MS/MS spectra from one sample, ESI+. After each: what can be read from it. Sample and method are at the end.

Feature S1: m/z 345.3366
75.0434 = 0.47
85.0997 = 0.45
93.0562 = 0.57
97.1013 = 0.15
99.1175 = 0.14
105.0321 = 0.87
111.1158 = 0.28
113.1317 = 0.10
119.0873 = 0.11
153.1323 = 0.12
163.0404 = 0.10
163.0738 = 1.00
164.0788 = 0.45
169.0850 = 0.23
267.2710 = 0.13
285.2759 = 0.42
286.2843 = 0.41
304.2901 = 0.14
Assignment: Best ion formula, uncertain: C21H45O3+. Retention time: 7.9 min.

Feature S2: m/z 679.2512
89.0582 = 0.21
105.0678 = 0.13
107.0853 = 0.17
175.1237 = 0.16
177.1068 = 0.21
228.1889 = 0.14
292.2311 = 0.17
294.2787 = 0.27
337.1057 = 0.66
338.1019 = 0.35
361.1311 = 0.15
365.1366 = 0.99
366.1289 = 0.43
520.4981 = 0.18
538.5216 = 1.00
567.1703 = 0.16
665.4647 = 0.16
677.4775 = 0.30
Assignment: Low-mass fragments fit 107.0853 C8H11+. No formula scored well. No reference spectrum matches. Retention time: 8.0 min.

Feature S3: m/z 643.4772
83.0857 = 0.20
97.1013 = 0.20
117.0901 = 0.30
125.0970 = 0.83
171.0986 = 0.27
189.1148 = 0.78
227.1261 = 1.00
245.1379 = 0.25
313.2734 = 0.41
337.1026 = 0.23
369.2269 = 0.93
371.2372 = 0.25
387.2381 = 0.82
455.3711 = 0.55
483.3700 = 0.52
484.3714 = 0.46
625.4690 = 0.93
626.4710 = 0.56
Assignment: Best ion formula, uncertain: C36H67O9+. Retention time: 8.0 min.

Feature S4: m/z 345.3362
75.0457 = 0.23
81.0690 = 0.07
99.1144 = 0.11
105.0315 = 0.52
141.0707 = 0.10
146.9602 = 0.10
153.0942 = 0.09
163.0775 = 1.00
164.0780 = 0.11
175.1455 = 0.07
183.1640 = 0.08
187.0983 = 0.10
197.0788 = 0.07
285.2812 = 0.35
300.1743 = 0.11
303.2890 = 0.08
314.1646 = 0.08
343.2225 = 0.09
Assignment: Best ion formula, uncertain: C21H45O3+. Some main peaks are unassigned, so the spectrum may be mixed. Retention time: 7.9 min.

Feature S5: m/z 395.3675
81.0699 = 0.23 C6H9+
85.1004 = 0.10 C6H13+
93.0690 = 0.07 C7H9+
95.0857 = 0.13 C7H11+
107.0852 = 0.07 C8H11+
109.0994 = 0.08
111.1140 = 0.08
133.1009 = 0.12 C10H13+
145.1007 = 0.18 C11H13+
147.1162 = 0.09 C11H15+
157.1019 = 0.10
159.1167 = 0.32 C12H15+
161.1360 = 0.07
173.1319 = 0.10 C13H17+
199.1485 = 0.07
201.1636 = 0.07 C15H21+
241.1940 = 0.11 C18H25+
395.3683 = 1.00 precursor
Assignment: C29H47+; most likely C29H50O2 as [M+H-2H2O]+. No structure assigned. Class: Steroids and steroid derivatives. Retention time: 8.1 min.

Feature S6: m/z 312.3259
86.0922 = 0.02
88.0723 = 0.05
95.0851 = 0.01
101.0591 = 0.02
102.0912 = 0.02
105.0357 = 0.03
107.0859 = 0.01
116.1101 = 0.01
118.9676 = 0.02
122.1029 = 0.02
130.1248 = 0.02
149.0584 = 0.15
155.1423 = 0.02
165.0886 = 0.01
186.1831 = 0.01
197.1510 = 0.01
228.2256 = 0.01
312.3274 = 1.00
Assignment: Low-mass fragments fit 155.1423 C10H19O+, 102.0912 C5H12NO+, 101.0591 C5H9O2+, 95.0851 C7H11+. No formula scored well. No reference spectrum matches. Retention time: 8.1 min.

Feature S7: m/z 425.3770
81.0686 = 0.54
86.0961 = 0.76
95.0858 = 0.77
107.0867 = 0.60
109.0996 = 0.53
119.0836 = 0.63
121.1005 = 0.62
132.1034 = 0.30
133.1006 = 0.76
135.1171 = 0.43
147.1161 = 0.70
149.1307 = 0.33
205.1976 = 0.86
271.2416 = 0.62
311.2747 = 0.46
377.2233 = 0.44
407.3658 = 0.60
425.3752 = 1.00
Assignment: Precursor loses H2O to 407.3658. Low-mass fragments fit 147.1161 C11H15+, 133.1006 C10H13+, 121.1005 C9H13+, 86.0961 C5H12N+. Often a marker: 86.0961 (leucine or isoleucine immonium); isomers are possible. No formula scored well. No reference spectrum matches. Retention time: 7.9 min.

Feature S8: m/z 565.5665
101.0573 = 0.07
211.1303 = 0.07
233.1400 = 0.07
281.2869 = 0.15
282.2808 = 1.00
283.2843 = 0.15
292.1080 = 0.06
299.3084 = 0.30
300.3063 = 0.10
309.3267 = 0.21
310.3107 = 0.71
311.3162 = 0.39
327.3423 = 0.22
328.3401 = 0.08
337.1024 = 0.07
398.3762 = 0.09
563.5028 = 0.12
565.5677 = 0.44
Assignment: Ion formula C36H73N2O2+; adduct and structure open. A better scan would help confirm this. Retention time: 8.0 min.

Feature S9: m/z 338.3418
81.0698 = 0.10 C6H9+
83.0850 = 0.17 C6H11+
85.1005 = 0.07 C6H13+
95.0849 = 0.15 C7H11+
97.0997 = 0.23
109.1009 = 0.14 C8H13+
111.1158 = 0.12 C8H15+
114.0916 = 0.11 C6H12NO+
121.1015 = 0.11 C9H13+
128.1074 = 0.08 C7H14NO+
135.1160 = 0.14 C10H15+
149.1344 = 0.11
156.1377 = 0.08 C9H18NO+
170.1543 = 0.08 C10H20NO+
303.3058 = 0.24
321.3154 = 0.36
322.3201 = 0.07
338.3425 = 1.00 precursor
Assignment: Ion formula C22H44NO+; adduct and structure open. Class: Fatty Acyls. Retention time: 8.2 min.

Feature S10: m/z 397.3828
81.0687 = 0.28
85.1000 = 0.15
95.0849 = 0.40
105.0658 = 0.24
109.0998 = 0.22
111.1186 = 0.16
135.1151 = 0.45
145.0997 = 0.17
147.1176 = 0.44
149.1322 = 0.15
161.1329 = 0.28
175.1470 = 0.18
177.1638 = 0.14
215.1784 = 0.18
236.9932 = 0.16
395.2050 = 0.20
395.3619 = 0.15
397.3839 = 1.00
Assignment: Ion formula C29H49+; adduct and structure open. Retention time: 8.0 min.

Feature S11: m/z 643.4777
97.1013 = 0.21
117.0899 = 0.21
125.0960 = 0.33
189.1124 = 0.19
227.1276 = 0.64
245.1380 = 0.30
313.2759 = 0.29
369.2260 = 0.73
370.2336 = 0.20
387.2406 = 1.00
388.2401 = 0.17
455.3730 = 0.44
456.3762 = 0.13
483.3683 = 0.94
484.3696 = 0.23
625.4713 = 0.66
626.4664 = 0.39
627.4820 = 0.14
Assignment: Ion formula C36H67O9+; adduct and structure open. Retention time: 8.0 min.

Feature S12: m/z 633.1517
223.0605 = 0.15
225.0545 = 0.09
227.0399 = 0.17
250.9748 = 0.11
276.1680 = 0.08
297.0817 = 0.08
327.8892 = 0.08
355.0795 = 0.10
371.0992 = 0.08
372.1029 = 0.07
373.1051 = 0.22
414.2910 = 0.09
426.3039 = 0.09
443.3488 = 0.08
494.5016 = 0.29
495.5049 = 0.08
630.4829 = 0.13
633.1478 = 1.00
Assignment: No formula scored well. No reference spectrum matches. Retention time: 7.9 min.

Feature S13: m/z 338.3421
81.0693 = 0.10 C6H9+
83.0852 = 0.18 C6H11+
85.1007 = 0.08 C6H13+
95.0841 = 0.11
97.0658 = 0.06
97.1008 = 0.25 C7H13+
100.0749 = 0.10 C5H10NO+
109.1013 = 0.10 C8H13+
111.1165 = 0.13 C8H15+
114.0910 = 0.10 C6H12NO+
125.1321 = 0.08 C9H17+
128.1077 = 0.07
135.1175 = 0.10
142.1230 = 0.10 C8H16NO+
149.1326 = 0.07 C11H17+
303.3063 = 0.20
321.3151 = 0.34 C22H41O+ (NH3 lost)
338.3419 = 1.00 precursor
Assignment: Tentatively the lipid FA 22:1 amide (C22H43NO, [M+H]+). Retention time: 8.1 min.

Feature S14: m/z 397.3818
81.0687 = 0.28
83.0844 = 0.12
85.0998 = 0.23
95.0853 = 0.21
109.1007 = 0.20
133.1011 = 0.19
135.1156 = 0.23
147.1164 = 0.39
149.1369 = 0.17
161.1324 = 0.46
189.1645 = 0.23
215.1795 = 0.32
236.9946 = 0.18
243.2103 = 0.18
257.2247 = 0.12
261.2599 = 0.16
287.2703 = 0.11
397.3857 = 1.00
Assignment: Low-mass fragments fit 161.1324 C12H17+, 147.1164 C11H15+, 133.1011 C10H13+, 109.1007 C8H13+, 95.0853 C7H11+. Tentative formulas, best first: C29H49+ (score 0.30, explains 41%). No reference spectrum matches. Retention time: 8.0 min.

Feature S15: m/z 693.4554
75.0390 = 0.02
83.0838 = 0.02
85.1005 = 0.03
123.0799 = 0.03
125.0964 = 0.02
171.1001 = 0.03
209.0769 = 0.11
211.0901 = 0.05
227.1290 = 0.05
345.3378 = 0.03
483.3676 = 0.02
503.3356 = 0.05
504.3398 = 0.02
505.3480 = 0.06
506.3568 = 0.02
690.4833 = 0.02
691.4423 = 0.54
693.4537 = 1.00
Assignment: Ion formula C37H66NaO10+; adduct and structure open. This ion alone may not settle the call. Retention time: 7.9 min.

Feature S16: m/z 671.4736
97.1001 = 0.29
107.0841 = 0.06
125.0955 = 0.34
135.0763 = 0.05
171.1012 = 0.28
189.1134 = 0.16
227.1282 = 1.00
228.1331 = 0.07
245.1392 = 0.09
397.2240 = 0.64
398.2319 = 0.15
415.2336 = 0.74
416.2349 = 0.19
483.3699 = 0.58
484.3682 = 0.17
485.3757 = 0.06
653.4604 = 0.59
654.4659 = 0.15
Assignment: Best ion formula, uncertain: C37H67O10+. This ion alone may not settle the call. Retention time: 7.9 min.

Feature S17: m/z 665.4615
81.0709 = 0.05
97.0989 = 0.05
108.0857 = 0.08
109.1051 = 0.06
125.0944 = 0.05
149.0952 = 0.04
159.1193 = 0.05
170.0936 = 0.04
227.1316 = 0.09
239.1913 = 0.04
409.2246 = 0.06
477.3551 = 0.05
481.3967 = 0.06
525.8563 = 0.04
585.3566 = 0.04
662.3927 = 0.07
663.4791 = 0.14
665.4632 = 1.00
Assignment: Low-mass fragments fit 149.0952 C10H13O+. No formula scored well. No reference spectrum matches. Retention time: 8.0 min.

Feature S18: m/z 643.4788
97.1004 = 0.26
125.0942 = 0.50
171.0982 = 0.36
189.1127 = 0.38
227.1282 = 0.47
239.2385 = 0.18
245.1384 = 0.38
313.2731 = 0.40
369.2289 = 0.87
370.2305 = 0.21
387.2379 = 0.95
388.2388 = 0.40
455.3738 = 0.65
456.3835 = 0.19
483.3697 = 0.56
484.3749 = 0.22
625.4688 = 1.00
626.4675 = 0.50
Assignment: Best ion formula, uncertain: C36H67O9+. A better scan would help confirm this. Retention time: 8.0 min.

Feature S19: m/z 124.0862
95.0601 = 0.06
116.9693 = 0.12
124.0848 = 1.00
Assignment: Reads as inorganic or metal-containing ion. A better scan would help confirm this. Retention time: 8.2 min.

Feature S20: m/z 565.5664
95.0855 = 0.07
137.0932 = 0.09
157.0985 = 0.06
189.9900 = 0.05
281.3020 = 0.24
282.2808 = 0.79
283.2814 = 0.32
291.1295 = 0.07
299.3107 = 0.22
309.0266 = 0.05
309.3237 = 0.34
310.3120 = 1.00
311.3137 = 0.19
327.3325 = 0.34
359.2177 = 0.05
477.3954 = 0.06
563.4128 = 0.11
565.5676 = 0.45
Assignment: Ion formula C36H73N2O2+; adduct and structure open. A better scan would help confirm this. Retention time: 8.0 min.

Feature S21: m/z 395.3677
81.0694 = 0.25 C6H9+
85.1005 = 0.09 C6H13+
95.0846 = 0.16 C7H11+
97.1011 = 0.10 C7H13+
105.0701 = 0.10 C8H9+
109.1014 = 0.10 C8H13+
119.0859 = 0.09 C9H11+
129.0682 = 0.08
131.0847 = 0.09 C10H11+
133.1004 = 0.26 C10H13+
145.1010 = 0.36 C11H13+
147.1165 = 0.16 C11H15+
157.0994 = 0.12
159.1163 = 0.27 C12H15+
161.1326 = 0.09 C12H17+
173.1330 = 0.08 C13H17+
213.1636 = 0.09 C16H21+
395.3674 = 1.00 precursor
Assignment: Best ion formula, uncertain: C29H47+. Class: Steroids and steroid derivatives. Retention time: 8.1 min.
Possible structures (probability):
  0.19 Ikshusterol, CCC(CCC(C)C1CCC2C3C(O)C=C4CC(O)CCC4(C)C3CCC12C)C(C)C as [M+H-2H2O]+
  0.04 Stigmast-4-ene-3,6-diol, CCC(CCC(C)C1CCC2C3CC(O)C4=CC(O)CCC4(C)C3CCC12C)C(C)C as [M+H-2H2O]+
  0.04 CCC(CCC(C)C1CCC2C3C=CC4=CC=CCC4(C)C3CCC12C)C(C)C as [M+H]+
  0.73 none of these

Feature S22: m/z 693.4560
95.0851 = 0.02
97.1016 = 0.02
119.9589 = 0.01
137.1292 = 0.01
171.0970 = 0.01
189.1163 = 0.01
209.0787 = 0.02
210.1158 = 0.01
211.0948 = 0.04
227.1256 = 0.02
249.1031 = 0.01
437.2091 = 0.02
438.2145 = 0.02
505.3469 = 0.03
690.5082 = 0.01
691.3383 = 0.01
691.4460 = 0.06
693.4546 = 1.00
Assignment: Ion formula C37H66NaO10+; adduct and structure open. A better scan would help confirm this. Retention time: 7.9 min.

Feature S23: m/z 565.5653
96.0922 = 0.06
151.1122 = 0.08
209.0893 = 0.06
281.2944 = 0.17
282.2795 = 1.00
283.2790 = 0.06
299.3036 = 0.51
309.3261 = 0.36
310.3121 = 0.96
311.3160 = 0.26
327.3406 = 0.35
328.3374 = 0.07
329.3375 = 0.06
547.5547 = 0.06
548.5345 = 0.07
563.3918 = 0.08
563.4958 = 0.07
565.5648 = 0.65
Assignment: Ion formula C36H73N2O2+; adduct and structure open. A better scan would help confirm this. Retention time: 8.0 min.

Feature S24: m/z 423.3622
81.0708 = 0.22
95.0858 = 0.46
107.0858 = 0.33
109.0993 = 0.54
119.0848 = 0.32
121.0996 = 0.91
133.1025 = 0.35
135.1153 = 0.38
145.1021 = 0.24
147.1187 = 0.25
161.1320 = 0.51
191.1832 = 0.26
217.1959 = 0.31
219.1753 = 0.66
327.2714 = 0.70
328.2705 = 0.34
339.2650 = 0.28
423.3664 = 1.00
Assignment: Low-mass fragments fit 161.1320 C12H17+, 119.0848 C9H11+. No formula scored well. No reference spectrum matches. Retention time: 8.1 min.

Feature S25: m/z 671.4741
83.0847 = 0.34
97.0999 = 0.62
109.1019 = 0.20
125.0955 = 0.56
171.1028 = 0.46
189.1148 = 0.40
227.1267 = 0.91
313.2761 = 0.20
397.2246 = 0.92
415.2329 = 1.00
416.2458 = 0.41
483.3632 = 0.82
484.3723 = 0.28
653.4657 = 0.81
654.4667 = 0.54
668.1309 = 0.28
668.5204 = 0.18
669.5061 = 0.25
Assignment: Low-mass fragments fit 125.0955 C8H13O+. Tentative formulas, best first: C38H63N4O6+ (score 0.19, explains 43%). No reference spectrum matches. Retention time: 7.9 min.

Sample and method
Species: Homo sapiens
MS platform: maXis
Sample metadata: clinical group: vaginal birth; treatment: antibiotic use within <6 months; extract: 90% EtOH; material: stool
Dataset: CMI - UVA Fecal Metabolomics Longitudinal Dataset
Tags: CMI, GNPS, Fecal, Metabolomics
